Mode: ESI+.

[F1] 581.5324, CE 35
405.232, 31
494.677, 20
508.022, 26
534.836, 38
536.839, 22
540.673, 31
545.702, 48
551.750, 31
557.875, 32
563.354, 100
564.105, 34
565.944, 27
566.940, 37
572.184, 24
Likely inorganic or metal-containing ion. (p = 0.65) The spectrum may be mixed. Eluted at 0.6 min.

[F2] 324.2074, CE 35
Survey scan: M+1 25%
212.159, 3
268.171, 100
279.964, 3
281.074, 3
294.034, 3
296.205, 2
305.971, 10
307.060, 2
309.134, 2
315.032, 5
Candidate ion formulas, none certain: C20H26N3O+ 0.30. Eluted at 0.6 min.

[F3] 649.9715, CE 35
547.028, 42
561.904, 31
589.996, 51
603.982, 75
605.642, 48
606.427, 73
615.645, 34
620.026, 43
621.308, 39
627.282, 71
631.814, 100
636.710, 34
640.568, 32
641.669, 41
Likely inorganic or metal-containing ion. (p = 0.65). Eluted at 0.7 min.

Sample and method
Listed for the study as a whole: Petroselinum crispum, blank sample
Mass spectrometer: LTQ-FT (Thermo Fisher Scientific)
This injection: cultivar: Paramount; tissue: shoot; organism: Petroselinum crispum
Project: LC-MS analysis of parsley
